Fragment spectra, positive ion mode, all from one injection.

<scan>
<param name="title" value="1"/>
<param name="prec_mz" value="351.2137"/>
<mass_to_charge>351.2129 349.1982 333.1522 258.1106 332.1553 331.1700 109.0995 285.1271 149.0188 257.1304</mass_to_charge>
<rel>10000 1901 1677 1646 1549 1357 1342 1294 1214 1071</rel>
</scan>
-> Tentative composition C18H32NaO5+. This ion alone may not settle the call. It comes off at 179 s.

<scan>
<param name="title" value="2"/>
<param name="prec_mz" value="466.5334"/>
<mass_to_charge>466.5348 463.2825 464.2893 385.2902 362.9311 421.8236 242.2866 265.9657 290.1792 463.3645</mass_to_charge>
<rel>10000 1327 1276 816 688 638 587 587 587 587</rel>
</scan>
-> Tentative composition C32H68N+. A better scan would help confirm this. It comes off at 578 s.

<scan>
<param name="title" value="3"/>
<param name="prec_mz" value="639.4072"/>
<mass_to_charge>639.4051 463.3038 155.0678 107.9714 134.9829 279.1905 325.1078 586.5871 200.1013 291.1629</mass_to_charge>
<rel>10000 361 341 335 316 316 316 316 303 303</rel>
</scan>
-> Tentative composition C33H60NaO10+. This ion alone may not settle the call. It comes off at 379 s.

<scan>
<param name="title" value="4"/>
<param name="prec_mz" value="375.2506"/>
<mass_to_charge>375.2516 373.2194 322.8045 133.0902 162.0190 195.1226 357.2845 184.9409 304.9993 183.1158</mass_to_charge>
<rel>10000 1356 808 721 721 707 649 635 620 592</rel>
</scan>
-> Tentative composition C21H36NaO4+. This ion alone may not settle the call. It comes off at 384 s.

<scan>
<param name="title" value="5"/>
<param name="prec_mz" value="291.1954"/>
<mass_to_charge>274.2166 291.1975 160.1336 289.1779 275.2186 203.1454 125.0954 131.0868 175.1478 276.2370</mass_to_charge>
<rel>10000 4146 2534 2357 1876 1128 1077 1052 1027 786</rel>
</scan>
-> Tentative composition C18H27O3+. A better scan would help confirm this. Some main peaks are unassigned, so the spectrum may be mixed. It comes off at 253 s.

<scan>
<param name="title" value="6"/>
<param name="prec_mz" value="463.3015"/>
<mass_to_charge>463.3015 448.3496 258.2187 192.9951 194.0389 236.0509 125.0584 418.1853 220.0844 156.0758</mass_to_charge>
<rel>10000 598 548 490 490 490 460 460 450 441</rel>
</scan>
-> Tentative composition C25H44NaO6+. This ion alone may not settle the call. It comes off at 388 s.

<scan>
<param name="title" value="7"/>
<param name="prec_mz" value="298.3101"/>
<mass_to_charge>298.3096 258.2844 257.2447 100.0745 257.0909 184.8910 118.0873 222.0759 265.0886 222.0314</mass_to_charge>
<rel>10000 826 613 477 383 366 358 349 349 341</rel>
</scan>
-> Tentative composition C19H40NO+. A better scan would help confirm this. It comes off at 588 s.

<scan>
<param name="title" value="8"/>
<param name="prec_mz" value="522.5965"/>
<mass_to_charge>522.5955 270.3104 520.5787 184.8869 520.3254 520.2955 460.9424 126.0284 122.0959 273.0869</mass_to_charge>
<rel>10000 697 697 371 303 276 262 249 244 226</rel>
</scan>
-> Tentative composition C36H76N+. It comes off at 590 s.

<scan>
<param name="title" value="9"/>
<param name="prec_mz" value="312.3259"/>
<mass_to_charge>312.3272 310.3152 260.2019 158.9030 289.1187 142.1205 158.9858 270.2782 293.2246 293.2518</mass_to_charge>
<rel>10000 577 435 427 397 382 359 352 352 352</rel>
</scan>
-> Tentative composition C20H42NO+. A better scan would help confirm this. It comes off at 570 s.

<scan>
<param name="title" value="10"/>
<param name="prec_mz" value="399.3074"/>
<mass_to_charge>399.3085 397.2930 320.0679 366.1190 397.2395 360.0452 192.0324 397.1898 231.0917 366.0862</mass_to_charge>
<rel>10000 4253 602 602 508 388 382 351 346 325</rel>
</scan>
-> Tentative composition C21H44NaO5+. This ion alone may not settle the call. It comes off at 392 s.

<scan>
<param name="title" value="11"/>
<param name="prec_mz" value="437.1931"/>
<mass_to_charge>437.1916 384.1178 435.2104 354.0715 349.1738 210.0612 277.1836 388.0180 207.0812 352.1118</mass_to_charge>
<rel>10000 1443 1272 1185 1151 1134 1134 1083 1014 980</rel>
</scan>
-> Tentative composition C24H30NaO6+. This ion alone may not settle the call. It comes off at 224 s.

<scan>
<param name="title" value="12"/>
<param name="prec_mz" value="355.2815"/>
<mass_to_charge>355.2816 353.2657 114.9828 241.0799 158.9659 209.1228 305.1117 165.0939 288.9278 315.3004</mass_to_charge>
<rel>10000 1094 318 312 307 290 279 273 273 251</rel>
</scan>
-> Tentative composition C21H39O4+. A better scan would help confirm this. It comes off at 388 s.

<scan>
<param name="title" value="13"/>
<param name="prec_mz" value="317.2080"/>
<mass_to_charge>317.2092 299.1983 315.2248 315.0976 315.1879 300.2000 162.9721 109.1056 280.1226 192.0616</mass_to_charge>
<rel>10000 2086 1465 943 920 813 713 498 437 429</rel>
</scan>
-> Composition C18H30NaO3+; not identified further. This ion alone may not settle the call. It comes off at 280 s.

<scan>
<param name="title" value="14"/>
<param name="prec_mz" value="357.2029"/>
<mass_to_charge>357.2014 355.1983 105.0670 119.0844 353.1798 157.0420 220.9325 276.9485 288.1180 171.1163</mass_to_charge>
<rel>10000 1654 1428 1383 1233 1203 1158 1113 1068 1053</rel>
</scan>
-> Tentative composition C20H30NaO4+. A better scan would help confirm this. It comes off at 236 s.

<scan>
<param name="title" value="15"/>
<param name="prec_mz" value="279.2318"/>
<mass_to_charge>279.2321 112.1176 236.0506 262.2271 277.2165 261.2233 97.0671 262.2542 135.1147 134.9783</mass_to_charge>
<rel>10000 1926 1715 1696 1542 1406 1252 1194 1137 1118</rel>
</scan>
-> Tentative composition C18H31O2+. It comes off at 203 s.

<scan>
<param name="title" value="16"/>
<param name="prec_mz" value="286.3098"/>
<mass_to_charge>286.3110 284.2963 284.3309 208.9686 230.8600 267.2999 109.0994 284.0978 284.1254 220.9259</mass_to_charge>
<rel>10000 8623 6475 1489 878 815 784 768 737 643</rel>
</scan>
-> Tentative composition C18H40NO+. A better scan would help confirm this. It comes off at 605 s.

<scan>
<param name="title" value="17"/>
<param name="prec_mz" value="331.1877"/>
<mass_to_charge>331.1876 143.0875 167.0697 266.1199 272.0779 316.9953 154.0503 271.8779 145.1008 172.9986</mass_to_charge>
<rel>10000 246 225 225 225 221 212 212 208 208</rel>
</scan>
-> Tentative composition C18H28NaO4+. This ion alone may not settle the call. It comes off at 239 s.

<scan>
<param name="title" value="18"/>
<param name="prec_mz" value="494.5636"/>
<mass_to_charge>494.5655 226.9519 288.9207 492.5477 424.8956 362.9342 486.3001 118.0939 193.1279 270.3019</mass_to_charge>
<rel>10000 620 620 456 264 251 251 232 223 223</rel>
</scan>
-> Tentative composition C34H72N+. A better scan would help confirm this. It comes off at 554 s.

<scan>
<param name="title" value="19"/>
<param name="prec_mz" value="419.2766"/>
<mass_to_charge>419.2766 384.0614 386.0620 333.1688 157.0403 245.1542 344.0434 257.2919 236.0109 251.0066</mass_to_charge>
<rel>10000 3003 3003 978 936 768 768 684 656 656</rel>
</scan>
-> Tentative composition C23H40NaO5+. This ion alone may not settle the call. It comes off at 385 s.

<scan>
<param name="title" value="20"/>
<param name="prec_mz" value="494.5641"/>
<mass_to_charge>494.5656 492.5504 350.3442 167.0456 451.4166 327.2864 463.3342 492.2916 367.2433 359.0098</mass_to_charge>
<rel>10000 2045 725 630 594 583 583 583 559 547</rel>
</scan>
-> Tentative composition C34H72N+. A better scan would help confirm this. It comes off at 587 s.

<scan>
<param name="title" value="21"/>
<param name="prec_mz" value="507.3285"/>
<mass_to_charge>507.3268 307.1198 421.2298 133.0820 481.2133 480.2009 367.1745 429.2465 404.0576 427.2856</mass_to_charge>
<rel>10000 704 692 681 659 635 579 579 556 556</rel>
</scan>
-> Tentative composition C29H47O7+. A better scan would help confirm this. It comes off at 382 s.

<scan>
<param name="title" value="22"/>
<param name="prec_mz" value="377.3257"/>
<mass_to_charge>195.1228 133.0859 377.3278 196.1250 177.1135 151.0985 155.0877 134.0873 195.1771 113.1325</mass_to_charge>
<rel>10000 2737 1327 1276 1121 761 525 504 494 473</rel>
<ion>"C8H19O5+" "" "C21H45O5+ (precursor)" "" "" "" "" "" "" "C8H17+"</ion>
</scan>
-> Tentatively 2-[2-[2-(2-tridecoxyethoxy)ethoxy]ethoxy]ethanol, CCCCCCCCCCCCCOCCOCCOCCOCCO or a related isomer (C21H44O5, [M+H]+). Class: Organooxygen compounds. It comes off at 418 s.
Structure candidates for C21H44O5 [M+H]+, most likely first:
- 2-[2-[2-(2-tridecoxyethoxy)ethoxy]ethoxy]ethanol, CCCCCCCCCCCCCOCCOCCOCCOCCO 0.44
- something else 0.56

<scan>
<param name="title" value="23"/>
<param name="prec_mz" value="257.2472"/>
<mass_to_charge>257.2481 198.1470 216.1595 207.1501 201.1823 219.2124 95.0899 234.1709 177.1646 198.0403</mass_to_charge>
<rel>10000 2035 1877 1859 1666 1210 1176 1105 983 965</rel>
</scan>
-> Tentative composition C16H33O2+. A better scan would help confirm this. It comes off at 525 s.

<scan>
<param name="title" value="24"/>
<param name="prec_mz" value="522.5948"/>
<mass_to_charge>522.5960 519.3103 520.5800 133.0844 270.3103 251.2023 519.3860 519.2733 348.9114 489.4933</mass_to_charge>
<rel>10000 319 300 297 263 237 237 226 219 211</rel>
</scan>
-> Tentative composition C36H76N+. A better scan would help confirm this. It comes off at 558 s.

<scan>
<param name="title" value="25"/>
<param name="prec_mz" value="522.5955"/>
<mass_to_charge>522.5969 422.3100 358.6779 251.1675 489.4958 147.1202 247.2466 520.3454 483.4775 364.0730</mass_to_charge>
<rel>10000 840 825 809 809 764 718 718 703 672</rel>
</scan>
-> Tentative composition C36H76N+. A better scan would help confirm this. It comes off at 524 s.

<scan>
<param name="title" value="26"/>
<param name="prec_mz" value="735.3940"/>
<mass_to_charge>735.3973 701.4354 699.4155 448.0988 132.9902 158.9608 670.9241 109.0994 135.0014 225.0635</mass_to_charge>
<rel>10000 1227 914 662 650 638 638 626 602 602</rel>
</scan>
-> Tentative composition C38H56N4NaO9+. This ion alone may not settle the call. It comes off at 433 s.

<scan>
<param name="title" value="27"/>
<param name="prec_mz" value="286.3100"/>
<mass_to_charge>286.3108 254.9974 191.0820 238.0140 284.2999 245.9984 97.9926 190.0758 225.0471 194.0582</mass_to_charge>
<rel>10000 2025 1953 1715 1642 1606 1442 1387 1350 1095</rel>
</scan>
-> Tentative composition C18H40NO+. A better scan would help confirm this. Some main peaks are unassigned, so the spectrum may be mixed. It comes off at 364 s.

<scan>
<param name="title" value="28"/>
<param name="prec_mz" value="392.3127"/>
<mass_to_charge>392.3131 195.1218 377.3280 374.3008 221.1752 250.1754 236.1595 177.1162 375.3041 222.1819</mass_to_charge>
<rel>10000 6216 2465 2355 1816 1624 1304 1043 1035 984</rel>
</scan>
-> Tentative composition C24H42NO3+. A better scan would help confirm this. It comes off at 443 s.

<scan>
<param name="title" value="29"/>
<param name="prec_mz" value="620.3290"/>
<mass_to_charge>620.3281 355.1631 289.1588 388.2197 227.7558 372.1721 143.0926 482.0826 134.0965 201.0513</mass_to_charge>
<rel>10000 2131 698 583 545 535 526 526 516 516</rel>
<ion>"C33H47N3NaO7+ (precursor)" "" "" "" "" "" "" "" "C9H12N+" ""</ion>
</scan>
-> Tentative composition C33H47N3NaO7+. It comes off at 334 s.
Structure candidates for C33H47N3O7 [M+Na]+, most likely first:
- Yanucamide A, C#CCCCC1OC(=O)CCNC(=O)C(Cc2ccccc2)N(C)C(=O)C(C(C)C)OC(=O)C(C(C)C)NC(=O)C1(C)C 0.38
- something else 0.62

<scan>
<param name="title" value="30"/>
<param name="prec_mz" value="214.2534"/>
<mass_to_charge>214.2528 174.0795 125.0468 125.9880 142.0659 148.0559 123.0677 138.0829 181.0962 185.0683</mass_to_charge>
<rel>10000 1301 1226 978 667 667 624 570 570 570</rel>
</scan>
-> Tentative composition C14H32N+. It comes off at 235 s.

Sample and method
Source: Cyanobacteria
Mass spectrometer: maXis
Preparation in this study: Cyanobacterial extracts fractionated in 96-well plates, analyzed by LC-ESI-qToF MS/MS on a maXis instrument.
Method: LC-ESI-qToF MS/MS, maXis
Dataset: Cyanobacteria
